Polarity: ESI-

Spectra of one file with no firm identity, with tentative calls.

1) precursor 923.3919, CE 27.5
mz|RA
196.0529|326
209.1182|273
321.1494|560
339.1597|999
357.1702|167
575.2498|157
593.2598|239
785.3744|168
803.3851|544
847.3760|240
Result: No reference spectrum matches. No confident formula.

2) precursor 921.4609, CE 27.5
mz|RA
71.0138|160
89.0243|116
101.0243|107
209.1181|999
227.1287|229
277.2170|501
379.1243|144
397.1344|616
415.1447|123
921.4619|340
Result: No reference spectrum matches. No confident formula. By mass alone: 101.0243 C4H5O3-, 89.0243 C3H5O3-, 71.0138 C3H3O2-.

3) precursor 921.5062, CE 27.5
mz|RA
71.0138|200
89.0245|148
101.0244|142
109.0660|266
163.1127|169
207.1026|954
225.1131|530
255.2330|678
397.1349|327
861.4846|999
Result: Tentative composition C45H77O19-. Estimated probability 0.59.
Peaks:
71.0138: C3H3O2-
89.0245: C3H5O3-
101.0244: C4H5O3-
109.0660: C7H9O-
163.1127: C11H15O-
207.1026: C12H15O3-
225.1131: C12H17O4-
255.2330: C16H31O2-
397.1349: C15H25O12-
861.4846: C43H73O17- (C2H4O2 lost)

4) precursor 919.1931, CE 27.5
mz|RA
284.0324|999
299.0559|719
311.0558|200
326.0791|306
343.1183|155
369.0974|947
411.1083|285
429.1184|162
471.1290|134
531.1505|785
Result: Tentative composition C44H39O22-. Estimated probability 0.61.
Peaks:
284.0324: C15H8O6-•
299.0559: C16H11O6-
311.0558: C17H11O6-
326.0791: C18H14O6-•
343.1183: C19H19O6-
369.0974: C20H17O7-
411.1083: C22H19O8-
429.1184: C22H21O9-
471.1290: C24H23O10-
531.1505: C26H27O12-

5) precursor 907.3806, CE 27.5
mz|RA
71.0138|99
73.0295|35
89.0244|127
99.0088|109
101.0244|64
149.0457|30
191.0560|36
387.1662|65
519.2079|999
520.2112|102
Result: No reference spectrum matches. No confident formula. By mass alone: 101.0244 C4H5O3-, 99.0088 C4H3O3-, 89.0244 C3H5O3-, 71.0138 C3H3O2-.

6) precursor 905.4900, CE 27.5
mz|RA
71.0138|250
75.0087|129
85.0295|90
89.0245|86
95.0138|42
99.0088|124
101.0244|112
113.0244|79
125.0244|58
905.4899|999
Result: Tentative composition C48H73O16-. Estimated probability 0.67.
Peaks:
71.0138: C3H3O2-
75.0087: C2H3O3-
85.0295: C4H5O2-
89.0245: C3H5O3-
95.0138: C5H3O2-
99.0088: C4H3O3-
101.0244: C4H5O3-
113.0244: C5H5O3-
125.0244: C6H5O3-
905.4899: C48H73O16- precursor

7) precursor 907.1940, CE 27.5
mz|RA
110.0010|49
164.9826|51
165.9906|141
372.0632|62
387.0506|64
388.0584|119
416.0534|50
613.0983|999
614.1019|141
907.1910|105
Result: Tentative composition C43H39O22-. Estimated probability 0.61.
Peaks:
388.0584: C22H12O7-•
613.0983: C32H21O13-
907.1910: C43H39O22- precursor

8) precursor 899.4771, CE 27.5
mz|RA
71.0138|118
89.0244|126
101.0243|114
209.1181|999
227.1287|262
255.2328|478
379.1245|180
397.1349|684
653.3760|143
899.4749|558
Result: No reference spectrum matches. No confident formula. By mass alone: 101.0243 C4H5O3-, 89.0244 C3H5O3-, 71.0138 C3H3O2-.

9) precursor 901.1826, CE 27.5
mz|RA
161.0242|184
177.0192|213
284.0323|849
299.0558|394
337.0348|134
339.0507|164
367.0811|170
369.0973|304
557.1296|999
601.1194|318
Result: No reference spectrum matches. No confident formula.

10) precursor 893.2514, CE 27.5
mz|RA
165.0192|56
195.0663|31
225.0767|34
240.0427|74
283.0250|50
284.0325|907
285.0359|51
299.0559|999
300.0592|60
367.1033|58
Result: Tentative composition C44H45O20-. Estimated probability 0.64.
Peaks:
165.0192: C8H5O4-
284.0325: C15H8O6-•
299.0559: C16H11O6-
367.1033: C17H19O9-

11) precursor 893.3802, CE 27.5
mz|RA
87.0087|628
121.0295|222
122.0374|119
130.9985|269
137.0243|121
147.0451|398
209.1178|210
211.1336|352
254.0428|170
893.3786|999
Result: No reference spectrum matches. No confident formula. By mass alone: 87.0087 C3H3O3-.

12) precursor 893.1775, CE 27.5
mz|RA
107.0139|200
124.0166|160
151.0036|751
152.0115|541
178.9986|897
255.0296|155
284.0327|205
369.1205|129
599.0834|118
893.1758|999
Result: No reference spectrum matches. No confident formula.

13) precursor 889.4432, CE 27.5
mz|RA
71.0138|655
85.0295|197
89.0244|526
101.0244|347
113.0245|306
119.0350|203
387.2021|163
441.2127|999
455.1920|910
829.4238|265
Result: Tentative composition C43H69O19-. Estimated probability 0.84.
Peaks:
71.0138: C3H3O2-
85.0295: C4H5O2-
89.0244: C3H5O3-
101.0244: C4H5O3-
113.0245: C5H5O3-
119.0350: C4H7O4-
387.2021: C19H31O8-
441.2127: C22H33O9-
455.1920: C22H31O10-
829.4238: C41H65O17- (C2H4O2 lost)

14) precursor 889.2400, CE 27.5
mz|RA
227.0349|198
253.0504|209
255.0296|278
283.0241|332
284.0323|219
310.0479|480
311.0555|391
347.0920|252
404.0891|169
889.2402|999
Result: Likely formula C40H44O20 ([M+HCOO]-, ion C41H45O22-). Likely class: Flavonoids. Estimated probability 0.75.
Peaks:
227.0349: C13H7O4-
253.0504: C15H9O4-
284.0323: C15H8O6-•
310.0479: C17H10O6-•
311.0555: C17H11O6-
347.0920: C21H15O5-
889.2402: C41H45O22- precursor

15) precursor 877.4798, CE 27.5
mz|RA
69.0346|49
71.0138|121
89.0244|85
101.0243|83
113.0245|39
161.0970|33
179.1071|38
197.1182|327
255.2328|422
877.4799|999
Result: Tentative composition C43H73O18-. Estimated probability 0.59.
Peaks:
69.0346: C4H5O-
71.0138: C3H3O2-
89.0244: C3H5O3-
101.0243: C4H5O3-
113.0245: C5H5O3-
161.0970: C11H13O-
179.1071: C11H15O2-
197.1182: C11H17O3-
255.2328: C16H31O2-
877.4799: C43H73O18- precursor

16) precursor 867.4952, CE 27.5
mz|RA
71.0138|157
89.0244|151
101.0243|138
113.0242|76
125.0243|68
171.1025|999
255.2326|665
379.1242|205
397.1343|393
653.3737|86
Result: Tentative composition C42H75O18-. Estimated probability 0.81.
Peaks:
71.0138: C3H3O2-
89.0244: C3H5O3-
101.0243: C4H5O3-
113.0242: C5H5O3-
125.0243: C6H5O3-
171.1025: C9H15O3-
255.2326: C16H31O2-
379.1242: C15H23O11-
397.1343: C15H25O12-

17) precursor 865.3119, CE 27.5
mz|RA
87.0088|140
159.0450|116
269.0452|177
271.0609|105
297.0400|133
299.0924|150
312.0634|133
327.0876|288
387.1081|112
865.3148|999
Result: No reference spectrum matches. No confident formula. By mass alone: 87.0088 C3H3O3-.

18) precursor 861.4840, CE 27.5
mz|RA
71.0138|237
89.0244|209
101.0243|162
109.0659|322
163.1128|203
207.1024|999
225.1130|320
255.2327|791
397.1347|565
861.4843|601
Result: Likely formula C43H74O17 ([M-H]-, ion C43H73O17-). Estimated probability 0.77.
Peaks:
71.0138: C3H3O2-
89.0244: C3H5O3-
101.0243: C4H5O3-
109.0659: C7H9O-
163.1128: C11H15O-
207.1024: C12H15O3-
225.1130: C12H17O4-
255.2327: C16H31O2-
397.1347: C15H25O12-
861.4843: C43H73O17- precursor

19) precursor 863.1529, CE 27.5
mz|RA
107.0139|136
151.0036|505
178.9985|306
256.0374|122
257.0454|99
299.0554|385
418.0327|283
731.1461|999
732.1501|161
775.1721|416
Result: Tentative composition C37H35O24-. Estimated probability 0.69.
Peaks:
256.0374: C14H8O5-•
257.0454: C14H9O5-
731.1461: C33H31O19-
775.1721: C35H35O20- (C2O4 lost)

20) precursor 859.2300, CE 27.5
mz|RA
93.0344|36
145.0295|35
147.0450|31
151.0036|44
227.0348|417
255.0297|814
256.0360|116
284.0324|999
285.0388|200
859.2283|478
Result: Likely formula C40H44O21 ([M-H]-, ion C40H43O21-). Likely class: Flavonoids. Estimated probability 0.83.
Peaks:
227.0348: C13H7O4-
284.0324: C15H8O6-•
859.2283: C40H43O21- precursor
Ranked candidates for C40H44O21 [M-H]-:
38% CC1OC(Oc2cc(O)c3c(=O)c(OC4OC(CO)C(O)C(O)C4O)c(-c4ccc(O)cc4)oc3c2)C(OC2OC(COC(=O)c3ccccc3)C(O)C(O)C2O)C(O)C1O
4% CC1OC(OCC2OC(Oc3c(-c4ccc(O)cc4)oc4cc(OC5OC(COC(=O)c6ccccc6)C(O)C(O)C5O)cc(O)c4c3=O)C(O)C(O)C2O)C(O)C(O)C1O (in silico)
58% something else

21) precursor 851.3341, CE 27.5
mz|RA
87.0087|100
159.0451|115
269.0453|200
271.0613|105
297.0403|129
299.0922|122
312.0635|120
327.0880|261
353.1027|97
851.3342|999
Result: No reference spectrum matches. No confident formula. By mass alone: 87.0087 C3H3O3-.

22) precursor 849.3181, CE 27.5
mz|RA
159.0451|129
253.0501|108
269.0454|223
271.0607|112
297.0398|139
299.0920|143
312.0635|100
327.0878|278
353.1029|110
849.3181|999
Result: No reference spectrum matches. No confident formula.

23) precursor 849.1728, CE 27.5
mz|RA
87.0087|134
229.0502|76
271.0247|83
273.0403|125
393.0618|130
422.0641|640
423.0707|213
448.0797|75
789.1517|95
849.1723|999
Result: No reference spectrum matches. No confident formula. Neutral losses: C2H4O2 to 789.1517. By mass alone: 87.0087 C3H3O3-.

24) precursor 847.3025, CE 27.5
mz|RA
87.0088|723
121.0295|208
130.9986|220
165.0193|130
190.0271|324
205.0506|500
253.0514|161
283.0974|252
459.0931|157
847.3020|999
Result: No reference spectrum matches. No confident formula. By mass alone: 87.0088 C3H3O3-.

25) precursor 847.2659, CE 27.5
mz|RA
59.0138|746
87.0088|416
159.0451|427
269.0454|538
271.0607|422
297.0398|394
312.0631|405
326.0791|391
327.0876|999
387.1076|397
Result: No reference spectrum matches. No confident formula. By mass alone: 87.0088 C3H3O3-, 59.0138 C2H3O2-.

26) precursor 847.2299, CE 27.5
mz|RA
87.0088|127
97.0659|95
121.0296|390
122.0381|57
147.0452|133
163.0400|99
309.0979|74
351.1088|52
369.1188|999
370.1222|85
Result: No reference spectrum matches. No confident formula. By mass alone: 97.0659 C6H9O-, 87.0088 C3H3O3-.

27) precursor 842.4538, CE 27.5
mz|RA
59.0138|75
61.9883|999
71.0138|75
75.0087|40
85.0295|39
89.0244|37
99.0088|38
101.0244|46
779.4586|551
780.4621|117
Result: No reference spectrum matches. No confident formula. By mass alone: 71.0138 C3H3O2-, 59.0138 C2H3O2-.

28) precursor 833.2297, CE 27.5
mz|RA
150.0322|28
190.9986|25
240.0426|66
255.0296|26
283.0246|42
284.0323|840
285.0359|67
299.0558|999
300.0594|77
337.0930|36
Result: Tentative composition C42H41O18-. Estimated probability 0.68.
Peaks:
284.0323: C15H8O6-•
299.0558: C16H11O6-

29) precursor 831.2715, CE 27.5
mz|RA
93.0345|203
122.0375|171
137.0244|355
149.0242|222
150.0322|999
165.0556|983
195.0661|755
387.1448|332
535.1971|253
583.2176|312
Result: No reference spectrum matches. No confident formula. By mass alone: 93.0345 C6H5O-. Often a marker: 93.0345 (phenolate); isomers are possible.

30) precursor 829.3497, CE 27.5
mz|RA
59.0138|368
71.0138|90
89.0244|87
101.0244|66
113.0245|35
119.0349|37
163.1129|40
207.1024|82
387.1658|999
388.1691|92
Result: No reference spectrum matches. No confident formula. By mass alone: 101.0244 C4H5O3-, 89.0244 C3H5O3-, 71.0138 C3H3O2-, 59.0138 C2H3O2-.
